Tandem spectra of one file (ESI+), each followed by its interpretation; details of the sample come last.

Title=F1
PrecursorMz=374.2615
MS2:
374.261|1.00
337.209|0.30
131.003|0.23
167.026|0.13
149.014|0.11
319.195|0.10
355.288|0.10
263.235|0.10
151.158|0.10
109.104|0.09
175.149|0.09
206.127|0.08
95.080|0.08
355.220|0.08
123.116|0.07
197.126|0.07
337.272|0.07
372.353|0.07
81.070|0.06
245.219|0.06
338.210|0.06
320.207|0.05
Losses from the precursor: C5H7NO3 to 245.219. Small ions: 109.104 C8H13+. No formula scored well. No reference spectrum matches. Observed at 9.1 min.

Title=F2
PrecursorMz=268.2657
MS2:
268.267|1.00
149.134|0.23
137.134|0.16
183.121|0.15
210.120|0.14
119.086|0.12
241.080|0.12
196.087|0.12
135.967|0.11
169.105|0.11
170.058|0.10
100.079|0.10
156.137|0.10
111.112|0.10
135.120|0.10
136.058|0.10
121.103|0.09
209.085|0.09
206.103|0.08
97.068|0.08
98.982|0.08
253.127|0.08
Best ion formula, uncertain: C17H34NO+. A better scan would help confirm this. Observed at 9.1 min.

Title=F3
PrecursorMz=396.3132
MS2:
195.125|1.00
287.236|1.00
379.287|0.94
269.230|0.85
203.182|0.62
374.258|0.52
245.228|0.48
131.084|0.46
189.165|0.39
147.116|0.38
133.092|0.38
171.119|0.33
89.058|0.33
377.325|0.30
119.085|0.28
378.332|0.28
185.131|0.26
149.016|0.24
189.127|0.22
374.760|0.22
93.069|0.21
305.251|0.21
Losses from the precursor: NH3 to 379.287, C3H9NO2 to 305.251. Peaks explained: 379.287 C23H39O4+, 287.236 C20H31O+. Best ion formula, uncertain: C23H42NO4+. Observed at 9.1 min.

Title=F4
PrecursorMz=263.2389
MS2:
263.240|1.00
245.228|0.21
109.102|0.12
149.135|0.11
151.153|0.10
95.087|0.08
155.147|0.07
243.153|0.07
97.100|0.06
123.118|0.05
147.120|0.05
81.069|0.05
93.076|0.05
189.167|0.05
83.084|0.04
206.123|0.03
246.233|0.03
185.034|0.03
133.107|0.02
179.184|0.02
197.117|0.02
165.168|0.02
Losses from the precursor: H2O to 245.228. Ion formula C18H31O+; adduct and structure open. A better scan would help confirm this. Observed at 9.2 min.

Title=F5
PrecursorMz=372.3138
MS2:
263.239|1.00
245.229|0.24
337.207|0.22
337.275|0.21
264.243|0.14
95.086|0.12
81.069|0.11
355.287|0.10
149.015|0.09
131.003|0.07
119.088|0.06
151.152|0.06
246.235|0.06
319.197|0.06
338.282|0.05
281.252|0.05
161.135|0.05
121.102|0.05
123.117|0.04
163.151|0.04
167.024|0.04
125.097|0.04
Losses from the precursor: H2O + NH3 to 337.275. Peaks explained: 355.287 C21H39O4+, 337.275 C21H37O3+, 263.239 C18H31O+, 245.229 C18H29+, 95.086 C7H11+, 81.069 C6H9+. Ion C21H42NO4+, likely [M+NH4]+ of C21H38O4; structure open. Observed at 9.2 min.

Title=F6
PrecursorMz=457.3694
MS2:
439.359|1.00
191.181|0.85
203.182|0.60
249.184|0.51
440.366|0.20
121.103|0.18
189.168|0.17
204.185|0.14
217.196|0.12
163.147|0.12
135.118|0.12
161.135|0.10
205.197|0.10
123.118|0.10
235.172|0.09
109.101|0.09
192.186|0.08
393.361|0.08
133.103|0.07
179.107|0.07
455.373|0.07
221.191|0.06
Losses from the precursor: H2O to 439.359. Assigned ions: 439.359 C30H47O2+, 249.184 C16H25O2+, 203.182 C15H23+, 191.181 C14H23+. [M+H]+ of C30H48O3; a weak lead is Oleanolic acid, CC1(C)CCC2(C(=O)O)CCC3(C)C(=CCC4C5(C)CCC(O)C(C)(C)C5CCC43C)C2C1 or something close to it. Likely class: Prenol lipids. Observed at 9.2 min.
Ranked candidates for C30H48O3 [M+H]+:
0.20 Oleanolic acid, CC1(C)CCC2(C(=O)O)CCC3(C)C(=CCC4C5(C)CCC(O)C(C)(C)C5CCC43C)C2C1
0.12 Ursolic acid, CC1CCC2(C(=O)O)CCC3(C)C(=CCC4C5(C)CCC(O)C(C)(C)C5CCC43C)C2C1C
0.07 Katonic acid, CC1(C(=O)O)CCC2(C)CCC3(C)C(=CCC4C5(C)CCC(O)C(C)(C)C5CCC43C)C2C1
0.05 Ursolic acid (Malol), CC1CC(C(=O)O)C2CCC3(C)C(=CCC4C5(C)CCC(O)C(C)(C)C5CCC43C)C2C1C
0.05 Oleanolic Acid (Caryophyllin), CC1(C)CC(C(=O)O)C2CCC3(C)C(=CCC4C5(C)CCC(O)C(C)(C)C5CCC43C)C2C1
0.51 other

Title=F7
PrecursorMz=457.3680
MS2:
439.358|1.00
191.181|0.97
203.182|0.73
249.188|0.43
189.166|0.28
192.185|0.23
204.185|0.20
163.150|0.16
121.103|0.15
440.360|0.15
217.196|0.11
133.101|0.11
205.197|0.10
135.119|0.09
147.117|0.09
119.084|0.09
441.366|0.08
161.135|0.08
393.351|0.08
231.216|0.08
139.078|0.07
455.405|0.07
Losses from the precursor: H2O to 439.358. [M+H]+ of C30H48O3; a weak lead is Oleanolic acid, CC1(C)CCC2(C(=O)O)CCC3(C)C(=CCC4C5(C)CCC(O)C(C)(C)C5CCC43C)C2C1 or something close to it. Likely class: Prenol lipids. Observed at 9.2 min.
Ranked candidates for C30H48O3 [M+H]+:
0.20 Oleanolic acid, CC1(C)CCC2(C(=O)O)CCC3(C)C(=CCC4C5(C)CCC(O)C(C)(C)C5CCC43C)C2C1
0.12 Ursolic acid, CC1CCC2(C(=O)O)CCC3(C)C(=CCC4C5(C)CCC(O)C(C)(C)C5CCC43C)C2C1C
0.07 Katonic acid, CC1(C(=O)O)CCC2(C)CCC3(C)C(=CCC4C5(C)CCC(O)C(C)(C)C5CCC43C)C2C1
0.05 Ursolic acid (Malol), CC1CC(C(=O)O)C2CCC3(C)C(=CCC4C5(C)CCC(O)C(C)(C)C5CCC43C)C2C1C
0.05 Oleanolic Acid (Caryophyllin), CC1(C)CC(C(=O)O)C2CCC3(C)C(=CCC4C5(C)CCC(O)C(C)(C)C5CCC43C)C2C1
0.51 other

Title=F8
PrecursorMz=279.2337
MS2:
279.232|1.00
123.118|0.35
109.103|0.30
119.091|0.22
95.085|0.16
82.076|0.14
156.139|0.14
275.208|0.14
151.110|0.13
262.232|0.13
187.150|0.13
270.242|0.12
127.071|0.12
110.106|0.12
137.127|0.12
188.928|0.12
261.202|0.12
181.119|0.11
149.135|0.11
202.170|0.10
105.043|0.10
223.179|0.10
Main product ions: 149.135 C11H17+, 123.118 C9H15+, 109.103 C8H13+, 95.085 C7H11+. A weak lead: FA 18:3, C18H30O2, [M+H]+. Observed at 9.2 min.

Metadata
Sample origin: Mus musculus
MS platform: maXis
Sample: extract: ethanol-water (9:1); time: 11 months; material: feces; antibiotics: none; genotype: Cd8a knockout; health: obese, CD8KO; strain: C57Bl/6; treatment: normal chow diet; method: reverse phase C18, ESI positive, maXis Impact HD
Title: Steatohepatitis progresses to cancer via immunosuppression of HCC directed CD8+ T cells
